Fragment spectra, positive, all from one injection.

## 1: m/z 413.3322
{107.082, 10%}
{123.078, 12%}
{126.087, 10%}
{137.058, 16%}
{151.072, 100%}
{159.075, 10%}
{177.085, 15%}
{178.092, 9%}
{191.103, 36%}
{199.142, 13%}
No confident match or formula. It comes off at 10.1 min.

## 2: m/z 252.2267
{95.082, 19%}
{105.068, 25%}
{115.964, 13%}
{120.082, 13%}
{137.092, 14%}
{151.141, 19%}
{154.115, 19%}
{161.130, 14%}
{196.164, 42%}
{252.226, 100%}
Neutral losses: C4H8 to 196.164. It comes off at 10.2 min.

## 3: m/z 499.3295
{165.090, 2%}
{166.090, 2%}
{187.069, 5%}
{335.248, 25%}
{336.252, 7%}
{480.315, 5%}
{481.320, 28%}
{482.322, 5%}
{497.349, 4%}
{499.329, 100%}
Neutral losses: H2O to 481.320. Ranked ion formulas (unconfirmed): C26H48N2O5P+ (score 0.59, explains 89%). Top candidate: [M+H]+ of C26H47N2O5P. Assuming C26H48N2O5P+: peaks explained: 481.320 C26H46N2O4P+, 165.090 C10H13O2+. It comes off at 10.3 min.

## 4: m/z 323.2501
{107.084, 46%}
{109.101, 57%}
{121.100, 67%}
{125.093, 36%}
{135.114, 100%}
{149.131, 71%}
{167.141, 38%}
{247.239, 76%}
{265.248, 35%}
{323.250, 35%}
No confident match or formula. It comes off at 10.3 min.

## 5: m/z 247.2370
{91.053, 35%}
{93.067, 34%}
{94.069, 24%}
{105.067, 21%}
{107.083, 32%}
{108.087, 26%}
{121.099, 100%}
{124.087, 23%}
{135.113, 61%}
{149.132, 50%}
Tentative composition C16H32Na+. It comes off at 10.4 min.

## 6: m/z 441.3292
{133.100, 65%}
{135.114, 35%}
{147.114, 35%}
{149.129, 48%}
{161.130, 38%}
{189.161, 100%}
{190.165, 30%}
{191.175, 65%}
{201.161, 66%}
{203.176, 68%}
Ranked ion formulas (unconfirmed): C24H45N2O5+ (score 0.10, explains 84%). It comes off at 11.5 min.

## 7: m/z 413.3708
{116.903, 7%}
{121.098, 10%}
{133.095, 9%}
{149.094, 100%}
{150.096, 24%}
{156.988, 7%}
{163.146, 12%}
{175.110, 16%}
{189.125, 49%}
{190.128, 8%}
By mass alone: 133.095 C5H13N2O2+. Ranked ion formulas (unconfirmed): C24H49N2O3+ (score 0.15, explains 48%). It comes off at 11.7 min.

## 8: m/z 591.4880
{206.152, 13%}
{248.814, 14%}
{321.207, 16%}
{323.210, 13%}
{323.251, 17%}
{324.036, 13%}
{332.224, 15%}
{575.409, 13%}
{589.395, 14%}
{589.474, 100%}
Ranked ion formulas (unconfirmed): C39H63N2O2+ (score 0.14, explains 63%). It comes off at 14.2 min.

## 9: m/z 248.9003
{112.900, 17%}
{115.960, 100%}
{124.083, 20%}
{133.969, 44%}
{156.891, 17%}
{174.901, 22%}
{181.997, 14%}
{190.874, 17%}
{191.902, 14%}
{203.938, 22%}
Neutral losses: C2H2O3 to 174.901. It comes off at 16.6 min.

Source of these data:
Organism or sample type: Homo sapiens
Mass spectrometer: maXis
Study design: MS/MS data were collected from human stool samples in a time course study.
Sample: material: stool; method: maXis instrument, MS/MS
Title: Human Stool Study from Human Stool
Repository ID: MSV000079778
